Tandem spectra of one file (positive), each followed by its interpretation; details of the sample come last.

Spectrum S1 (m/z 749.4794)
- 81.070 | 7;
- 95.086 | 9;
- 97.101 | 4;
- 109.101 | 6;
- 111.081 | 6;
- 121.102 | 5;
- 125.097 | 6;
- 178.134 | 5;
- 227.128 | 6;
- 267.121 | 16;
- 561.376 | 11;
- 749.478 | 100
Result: Tentative composition C40H70NaO11+. tR 485 s.
Annotated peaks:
- 81.070 C6H9+
- 95.086 C7H11+
- 97.101 C7H13+
- 109.101 C8H13+
- 111.081 C7H11O+
- 227.128 C12H19O4+
- 267.121 C12H20NaO5+
- 561.376 C31H54NaO7+
- 749.478 C40H70NaO11+ precursor

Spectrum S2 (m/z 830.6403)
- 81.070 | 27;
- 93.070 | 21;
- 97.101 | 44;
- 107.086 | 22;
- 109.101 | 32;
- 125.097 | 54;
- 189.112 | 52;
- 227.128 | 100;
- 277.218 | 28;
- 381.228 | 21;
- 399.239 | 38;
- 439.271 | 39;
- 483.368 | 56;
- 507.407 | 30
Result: C46H88NO11+; most likely C46H84O11 as [M+NH4]+. No structure assigned. tR 500 s.
Annotated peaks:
- 81.070 C6H9+
- 93.070 C7H9+
- 97.101 C7H13+
- 107.086 C8H11+
- 109.101 C8H13+
- 189.112 C9H17O4+
- 227.128 C12H19O4+
- 381.228 C21H33O6+
- 399.239 C21H35O7+
- 439.271 C24H39O7+
- 483.368 C28H51O6+
- 507.407 C31H55O5+

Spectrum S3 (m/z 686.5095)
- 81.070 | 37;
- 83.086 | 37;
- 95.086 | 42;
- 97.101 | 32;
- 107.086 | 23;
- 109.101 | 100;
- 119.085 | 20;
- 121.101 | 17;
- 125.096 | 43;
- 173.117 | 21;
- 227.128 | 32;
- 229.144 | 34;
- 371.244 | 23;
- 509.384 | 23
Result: Low-mass fragments fit 119.085 C9H11+, 109.101 C8H13+, 107.086 C8H11+, 97.101 C7H13+, 95.086 C7H11+, 83.086 C6H11+, 81.070 C6H9+. tR 477 s.

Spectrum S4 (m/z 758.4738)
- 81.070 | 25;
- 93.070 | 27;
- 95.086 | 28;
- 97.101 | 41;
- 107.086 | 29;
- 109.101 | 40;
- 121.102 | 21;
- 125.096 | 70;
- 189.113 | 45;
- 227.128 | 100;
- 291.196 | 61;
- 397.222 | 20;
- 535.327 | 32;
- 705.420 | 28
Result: Low-mass fragments fit 109.101 C8H13+, 107.086 C8H11+, 97.101 C7H13+, 95.086 C7H11+, 93.070 C7H9+, 81.070 C6H9+. Tentative formulas, best first: C41H70NNaO8P+, score 0.17. tR 381 s.

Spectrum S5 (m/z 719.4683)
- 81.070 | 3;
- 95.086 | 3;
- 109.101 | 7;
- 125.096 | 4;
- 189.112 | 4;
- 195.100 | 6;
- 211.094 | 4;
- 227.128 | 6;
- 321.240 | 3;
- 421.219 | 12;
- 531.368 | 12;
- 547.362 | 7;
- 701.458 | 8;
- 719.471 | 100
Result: Tentative composition C39H68NaO10+. tR 451 s.
Annotated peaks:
- 81.070 C6H9+
- 95.086 C7H11+
- 109.101 C8H13+
- 189.112 C9H17O4+
- 195.100 C9H16NaO3+
- 211.094 C9H16NaO4+
- 227.128 C12H19O4+
- 321.240 C18H34NaO3+
- 421.219 C21H34NaO7+
- 701.458 C39H66NaO9+
- 719.471 C39H68NaO10+ precursor

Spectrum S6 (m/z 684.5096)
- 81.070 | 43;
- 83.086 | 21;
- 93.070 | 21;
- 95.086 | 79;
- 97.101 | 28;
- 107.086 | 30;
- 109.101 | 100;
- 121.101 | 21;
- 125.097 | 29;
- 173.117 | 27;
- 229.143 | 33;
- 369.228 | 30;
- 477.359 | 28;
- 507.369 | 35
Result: Tentative composition C38H70NO9+. tR 463 s.
Annotated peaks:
- 81.070 C6H9+
- 83.086 C6H11+
- 93.070 C7H9+
- 95.086 C7H11+
- 97.101 C7H13+
- 107.086 C8H11+
- 109.101 C8H13+
- 173.117 C9H17O3+
- 229.143 C12H21O4+
- 369.228 C20H33O6+
- 477.359 C29H49O5+
- 507.369 C30H51O6+

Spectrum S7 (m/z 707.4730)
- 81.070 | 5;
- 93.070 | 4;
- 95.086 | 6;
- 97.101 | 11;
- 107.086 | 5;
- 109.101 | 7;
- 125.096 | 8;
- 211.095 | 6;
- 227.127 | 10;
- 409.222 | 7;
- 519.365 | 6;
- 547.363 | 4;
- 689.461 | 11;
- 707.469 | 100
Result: Losses from the precursor: H2O to 689.461. Low-mass fragments fit 109.101 C8H13+, 107.086 C8H11+, 97.101 C7H13+, 95.086 C7H11+, 93.070 C7H9+, 81.070 C6H9+. tR 430 s.

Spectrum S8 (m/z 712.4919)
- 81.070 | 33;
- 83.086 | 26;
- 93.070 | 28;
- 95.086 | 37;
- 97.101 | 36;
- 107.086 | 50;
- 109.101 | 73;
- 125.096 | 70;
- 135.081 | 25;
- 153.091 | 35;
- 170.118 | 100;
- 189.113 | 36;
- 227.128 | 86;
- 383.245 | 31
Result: Tentative composition C39H71NO8P+. Likely class: Glycerophospholipids. tR 436 s.
Annotated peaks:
- 81.070 C6H9+
- 83.086 C6H11+
- 93.070 C7H9+
- 95.086 C7H11+
- 97.101 C7H13+
- 107.086 C8H11+
- 109.101 C8H13+
- 153.091 C9H13O2+
- 170.118 C9H16NO2+
- 189.113 C9H17O4+
- 227.128 C12H19O4+

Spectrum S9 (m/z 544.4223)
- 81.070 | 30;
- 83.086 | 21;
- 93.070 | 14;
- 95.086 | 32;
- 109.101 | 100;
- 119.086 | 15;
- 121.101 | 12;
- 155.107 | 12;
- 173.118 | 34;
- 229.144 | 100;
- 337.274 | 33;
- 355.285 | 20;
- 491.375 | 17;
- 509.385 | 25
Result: Tentative composition C30H58NO7+. tR 450 s.
Annotated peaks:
- 81.070 C6H9+
- 83.086 C6H11+
- 93.070 C7H9+
- 95.086 C7H11+
- 109.101 C8H13+
- 119.086 C9H11+
- 155.107 C9H15O2+
- 173.118 C9H17O3+
- 229.144 C12H21O4+
- 337.274 C21H37O3+
- 355.285 C21H39O4+
- 491.375 C30H51O5+
- 509.385 C30H53O6+

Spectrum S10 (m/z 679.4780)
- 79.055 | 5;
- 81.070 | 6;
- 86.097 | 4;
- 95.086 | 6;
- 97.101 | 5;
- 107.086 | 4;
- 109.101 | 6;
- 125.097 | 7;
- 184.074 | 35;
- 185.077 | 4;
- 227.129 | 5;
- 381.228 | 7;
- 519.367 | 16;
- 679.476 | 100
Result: Low-mass fragments fit 109.101 C8H13+, 107.086 C8H11+, 97.101 C7H13+, 95.086 C7H11+, 86.097 C5H12N+, 81.070 C6H9+, 79.055 C6H7+. tR 455 s.

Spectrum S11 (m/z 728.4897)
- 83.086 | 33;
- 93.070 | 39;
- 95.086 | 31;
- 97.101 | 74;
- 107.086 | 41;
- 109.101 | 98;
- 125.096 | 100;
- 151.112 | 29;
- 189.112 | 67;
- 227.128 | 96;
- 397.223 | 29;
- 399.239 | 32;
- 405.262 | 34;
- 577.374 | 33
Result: Low-mass fragments fit 151.112 C10H15O+, 109.101 C8H13+, 107.086 C8H11+, 97.101 C7H13+, 95.086 C7H11+, 93.070 C7H9+, 83.086 C6H11+. tR 398 s.

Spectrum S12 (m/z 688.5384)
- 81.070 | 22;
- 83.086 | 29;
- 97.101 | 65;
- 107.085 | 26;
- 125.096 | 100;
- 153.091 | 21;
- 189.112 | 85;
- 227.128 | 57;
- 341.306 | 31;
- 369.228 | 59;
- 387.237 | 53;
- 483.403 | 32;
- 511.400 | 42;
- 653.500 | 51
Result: Tentative composition C38H74NO9+. tR 511 s.
Annotated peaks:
- 81.070 C6H9+
- 83.086 C6H11+
- 97.101 C7H13+
- 107.085 C8H11+
- 153.091 C9H13O2+
- 189.112 C9H17O4+
- 227.128 C12H19O4+
- 341.306 C21H41O3+
- 369.228 C20H33O6+
- 387.237 C20H35O7+
- 511.400 C30H55O6+
- 653.500 C38H69O8+

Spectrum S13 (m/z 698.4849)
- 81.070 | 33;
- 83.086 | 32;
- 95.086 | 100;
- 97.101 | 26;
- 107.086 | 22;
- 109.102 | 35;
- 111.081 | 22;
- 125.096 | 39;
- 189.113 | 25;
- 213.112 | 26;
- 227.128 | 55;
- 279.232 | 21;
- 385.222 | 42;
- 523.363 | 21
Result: Tentative composition C38H68NO10+. Another ion of the same compound would help confirm this. tR 451 s.
Annotated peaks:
- 81.070 C6H9+
- 83.086 C6H11+
- 95.086 C7H11+
- 97.101 C7H13+
- 107.086 C8H11+
- 109.102 C8H13+
- 111.081 C7H11O+
- 189.113 C9H17O4+
- 213.112 C11H17O4+
- 227.128 C12H19O4+
- 279.232 C18H31O2+
- 385.222 C20H33O7+
- 523.363 C30H51O7+

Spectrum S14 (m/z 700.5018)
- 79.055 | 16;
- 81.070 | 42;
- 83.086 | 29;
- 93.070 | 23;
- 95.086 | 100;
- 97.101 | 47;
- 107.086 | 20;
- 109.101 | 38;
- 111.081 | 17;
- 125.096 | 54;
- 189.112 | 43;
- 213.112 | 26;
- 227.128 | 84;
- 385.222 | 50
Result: Tentative composition C38H70NO10+. tR 466 s.
Annotated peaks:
- 79.055 C6H7+
- 81.070 C6H9+
- 83.086 C6H11+
- 93.070 C7H9+
- 95.086 C7H11+
- 97.101 C7H13+
- 107.086 C8H11+
- 109.101 C8H13+
- 111.081 C7H11O+
- 189.112 C9H17O4+
- 213.112 C11H17O4+
- 227.128 C12H19O4+
- 385.222 C20H33O7+

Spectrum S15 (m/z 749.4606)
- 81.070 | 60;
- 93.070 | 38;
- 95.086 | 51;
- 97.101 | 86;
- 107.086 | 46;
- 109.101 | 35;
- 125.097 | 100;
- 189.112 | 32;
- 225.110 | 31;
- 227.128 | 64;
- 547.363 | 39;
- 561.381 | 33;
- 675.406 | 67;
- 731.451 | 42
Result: Losses from the precursor: H2O to 731.451. Tentative formulas, best first: C43H66NaO9+, score 0.60. If right, neutral C43H66O9, [M+Na]+. Under C43H66NaO9+: fragment formulas: 731.451 C43H64NaO8+, 561.381 C33H53O7+, 227.128 C12H19O4+, 225.110 C10H18NaO4+, 189.112 C9H17O4+, 109.101 C8H13+, 107.086 C8H11+, 97.101 C7H13+, 95.086 C7H11+, 93.070 C7H9+, 81.070 C6H9+. tR 427 s.

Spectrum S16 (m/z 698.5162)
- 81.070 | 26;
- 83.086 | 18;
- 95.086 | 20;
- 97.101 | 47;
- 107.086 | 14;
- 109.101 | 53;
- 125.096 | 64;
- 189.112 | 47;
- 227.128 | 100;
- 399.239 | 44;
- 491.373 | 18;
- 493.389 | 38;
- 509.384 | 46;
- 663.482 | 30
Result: Low-mass fragments fit 109.101 C8H13+, 107.086 C8H11+, 97.101 C7H13+, 95.086 C7H11+, 83.086 C6H11+, 81.070 C6H9+. tR 506 s.

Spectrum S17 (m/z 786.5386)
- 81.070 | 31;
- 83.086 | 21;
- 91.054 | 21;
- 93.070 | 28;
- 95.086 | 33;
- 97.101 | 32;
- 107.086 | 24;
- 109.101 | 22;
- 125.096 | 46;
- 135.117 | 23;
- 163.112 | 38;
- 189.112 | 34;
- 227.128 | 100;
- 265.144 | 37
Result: Low-mass fragments fit 135.117 C10H15+, 109.101 C8H13+, 107.086 C8H11+, 97.101 C7H13+, 95.086 C7H11+, 93.070 C7H9+, 91.054 C7H7+, 83.086 C6H11+, 81.070 C6H9+. Commonly read as 91.054 (benzyl or tropylium), though other structures fit. tR 437 s.

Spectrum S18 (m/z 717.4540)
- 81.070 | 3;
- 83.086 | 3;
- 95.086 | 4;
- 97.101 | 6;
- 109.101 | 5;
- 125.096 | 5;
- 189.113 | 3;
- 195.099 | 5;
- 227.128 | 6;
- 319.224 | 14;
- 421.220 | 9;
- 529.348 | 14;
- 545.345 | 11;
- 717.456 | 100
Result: Low-mass fragments fit 109.101 C8H13+, 97.101 C7H13+, 95.086 C7H11+, 83.086 C6H11+, 81.070 C6H9+. Tentative formulas, best first: C36H65N2O12+, score 0.26. tR 458 s.

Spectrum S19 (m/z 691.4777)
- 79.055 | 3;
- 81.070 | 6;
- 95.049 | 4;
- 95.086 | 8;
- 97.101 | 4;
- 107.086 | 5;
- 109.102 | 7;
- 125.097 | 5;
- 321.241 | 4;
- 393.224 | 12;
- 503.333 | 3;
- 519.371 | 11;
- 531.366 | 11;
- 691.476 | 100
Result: Low-mass fragments fit 109.102 C8H13+, 107.086 C8H11+, 97.101 C7H13+, 95.086 C7H11+, 95.049 C6H7O+, 81.070 C6H9+, 79.055 C6H7+. tR 454 s.

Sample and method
Organism listed for the study: Homo sapiens
MS platform: Q Exactive
Extract: ethanol
Setting: house
Material: surface swab
Project: Homechem LCMS data
